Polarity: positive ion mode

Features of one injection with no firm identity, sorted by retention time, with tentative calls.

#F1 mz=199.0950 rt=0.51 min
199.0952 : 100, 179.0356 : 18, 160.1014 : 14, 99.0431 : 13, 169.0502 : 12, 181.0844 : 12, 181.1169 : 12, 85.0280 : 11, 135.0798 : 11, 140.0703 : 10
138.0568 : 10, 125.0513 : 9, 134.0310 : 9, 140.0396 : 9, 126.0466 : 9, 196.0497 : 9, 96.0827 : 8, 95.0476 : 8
Precursor loses H2O to 181.0844, CH2O2 + H2O to 135.0798. Best ion formula, uncertain: C8H16NaO4+. A better scan would help confirm this.

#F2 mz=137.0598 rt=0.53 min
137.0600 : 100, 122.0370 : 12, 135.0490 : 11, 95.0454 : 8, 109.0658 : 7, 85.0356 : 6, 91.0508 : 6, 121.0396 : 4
Precursor loses CO to 109.0658. Likely formula C8H8O2 ([M+H]+, ion C8H9O2+).

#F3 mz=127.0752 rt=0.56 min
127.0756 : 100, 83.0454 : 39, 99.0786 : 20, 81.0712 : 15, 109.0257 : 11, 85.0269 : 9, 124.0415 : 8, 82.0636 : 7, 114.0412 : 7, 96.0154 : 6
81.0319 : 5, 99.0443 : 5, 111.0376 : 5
Precursor loses C2H4 to 99.0443. The ion is C7H11O2+. A better scan would help confirm this.
